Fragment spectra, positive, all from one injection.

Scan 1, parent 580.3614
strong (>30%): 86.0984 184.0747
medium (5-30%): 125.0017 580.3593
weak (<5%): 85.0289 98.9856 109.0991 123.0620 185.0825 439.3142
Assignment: Ion C28H55NO9P+, likely [M+H]+ of C28H54NO9P; structure open. Likely class: Glycerophospholipids. Retention 3.0 min.

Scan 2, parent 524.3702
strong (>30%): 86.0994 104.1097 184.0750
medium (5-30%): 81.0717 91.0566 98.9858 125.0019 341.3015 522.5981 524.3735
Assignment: The ion is C26H55NO7P+. A better scan would help confirm this. Retention 3.5 min.

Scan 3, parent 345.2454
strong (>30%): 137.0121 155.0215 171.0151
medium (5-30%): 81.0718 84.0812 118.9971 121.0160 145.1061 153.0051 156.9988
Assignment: Fragments with one fitting formula: 84.0812 C5H10N+. Possible markers: 84.0812 (lysine or pipecolate immonium). Retention 2.7 min.

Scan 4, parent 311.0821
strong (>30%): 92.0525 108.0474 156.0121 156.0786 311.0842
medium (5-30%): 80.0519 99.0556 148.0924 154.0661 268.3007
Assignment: Fragments with one fitting formula: 99.0556 C4H7N2O+. Candidate ion formulas, none certain: C12H15N4O4S+ 0.12. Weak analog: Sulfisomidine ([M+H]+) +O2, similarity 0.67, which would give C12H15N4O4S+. Retention 6.9 min.

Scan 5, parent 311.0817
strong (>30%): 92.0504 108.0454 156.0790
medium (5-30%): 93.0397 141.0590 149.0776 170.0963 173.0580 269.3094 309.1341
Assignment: [M+H]+ of C12H14N4O4S; best candidate, uncertain: Sulfadimethoxine, COc1cc(NS(=O)(=O)c2ccc(N)cc2)nc(OC)n1. Retention 8.0 min.
Candidates for C12H14N4O4S [M+H]+, with the chance of each: Sulfadimethoxine, COc1cc(NS(=O)(=O)c2ccc(N)cc2)nc(OC)n1: 0.56; Sulfadoxine, COc1ncnc(NS(=O)(=O)c2ccc(N)cc2)c1OC: 0.12; sulphamoprine, COc1cc(OC)nc(NS(=O)(=O)c2ccc(N)cc2)n1: 0.06; COc1cc(NS(=O)(=O)c2ccc(N)cc2)nc(CO)n1 (in silico): 0.03; not listed: 0.23

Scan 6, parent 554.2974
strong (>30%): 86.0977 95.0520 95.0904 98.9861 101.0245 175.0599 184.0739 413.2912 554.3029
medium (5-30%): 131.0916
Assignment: Fragments with one fitting formula: 86.0977 C5H12N+. Retention 3.0 min.

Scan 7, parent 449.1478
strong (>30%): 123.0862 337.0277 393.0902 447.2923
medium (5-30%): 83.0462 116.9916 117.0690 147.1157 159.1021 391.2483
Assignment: No confident match or formula. Retention 2.7 min.

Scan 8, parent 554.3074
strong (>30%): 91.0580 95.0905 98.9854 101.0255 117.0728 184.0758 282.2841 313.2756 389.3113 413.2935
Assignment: The ion is C25H49NO10P+. A better scan would help confirm this. Retention 3.0 min.

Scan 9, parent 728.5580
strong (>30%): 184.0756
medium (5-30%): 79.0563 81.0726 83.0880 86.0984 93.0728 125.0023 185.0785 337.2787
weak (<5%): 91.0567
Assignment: Ion formula probably C41H79NO7P+. Retention 6.0 min.

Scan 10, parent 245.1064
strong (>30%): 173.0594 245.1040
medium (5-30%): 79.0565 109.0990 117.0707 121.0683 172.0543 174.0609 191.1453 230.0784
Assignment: Fragments with one fitting formula: 117.0707 C9H9+. Retention 2.5 min.

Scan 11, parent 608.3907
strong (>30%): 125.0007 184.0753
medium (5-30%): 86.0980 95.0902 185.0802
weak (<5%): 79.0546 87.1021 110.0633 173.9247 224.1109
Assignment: Ion C30H59NO9P+, likely [M+H]+ of C30H58NO9P; structure open. Likely class: Glycerophospholipids. Retention 8.9 min.

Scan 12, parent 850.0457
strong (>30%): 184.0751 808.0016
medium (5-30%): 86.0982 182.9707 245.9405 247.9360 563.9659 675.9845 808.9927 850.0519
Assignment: Precursor loses C3H6 to 808.0016. Retention 7.2 min.

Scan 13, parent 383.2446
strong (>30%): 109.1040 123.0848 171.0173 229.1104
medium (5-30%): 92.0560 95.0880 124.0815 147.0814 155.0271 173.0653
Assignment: No confident match or formula. Retention 2.8 min.

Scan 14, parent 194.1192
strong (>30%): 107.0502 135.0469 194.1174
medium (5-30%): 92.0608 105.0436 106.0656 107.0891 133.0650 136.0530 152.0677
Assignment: Precursor loses C3H9N to 135.0469. Fragments with one fitting formula: 107.0502 C7H7O+, 106.0656 C7H8N+. Retention 3.0 min.

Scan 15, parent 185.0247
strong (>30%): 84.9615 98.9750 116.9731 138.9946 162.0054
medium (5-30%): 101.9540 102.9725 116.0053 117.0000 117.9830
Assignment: No confident match or formula. Retention 9.2 min.

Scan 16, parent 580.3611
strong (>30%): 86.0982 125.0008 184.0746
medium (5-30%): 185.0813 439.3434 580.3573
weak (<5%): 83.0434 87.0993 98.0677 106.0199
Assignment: Ion formula probably C28H55NO9P+. Likely class: Glycerophospholipids. Retention 6.2 min.

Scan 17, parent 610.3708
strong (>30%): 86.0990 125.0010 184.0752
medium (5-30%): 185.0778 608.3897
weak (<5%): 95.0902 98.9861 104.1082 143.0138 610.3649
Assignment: A weak lead: PC 21:1;O2, C29H56NO10P, [M+H]+. Retention 3.0 min.

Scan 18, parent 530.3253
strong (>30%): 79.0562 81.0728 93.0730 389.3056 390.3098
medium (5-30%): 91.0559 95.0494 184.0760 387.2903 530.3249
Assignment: Precursor loses C2H8NO4P to 389.3056. Peaks explained: 389.3056 C25H41O3+, 387.2903 C25H39O3+. Ion formula probably C27H49NO7P+. Retention 3.1 min.

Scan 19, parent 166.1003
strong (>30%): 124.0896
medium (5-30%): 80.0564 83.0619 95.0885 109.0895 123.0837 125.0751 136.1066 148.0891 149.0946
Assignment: Precursor loses H2O to 148.0891, C2H2O to 124.0896. Retention 6.8 min.

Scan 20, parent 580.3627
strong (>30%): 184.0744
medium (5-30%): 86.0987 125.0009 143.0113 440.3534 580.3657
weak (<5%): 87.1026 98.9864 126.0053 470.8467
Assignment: Fragments: 440.3534 C22H51NO5P+, 143.0113 C2H8O5P+. Ion C28H55NO9P+, likely [M+H]+ of C28H54NO9P; structure open. Likely class: Glycerophospholipids. Retention 5.4 min.

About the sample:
Mass spectrometer: maXis
Study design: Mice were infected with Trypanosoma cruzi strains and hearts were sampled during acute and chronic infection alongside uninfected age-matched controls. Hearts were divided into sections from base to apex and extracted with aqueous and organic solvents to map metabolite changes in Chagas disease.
Run details: run type: blank
Project: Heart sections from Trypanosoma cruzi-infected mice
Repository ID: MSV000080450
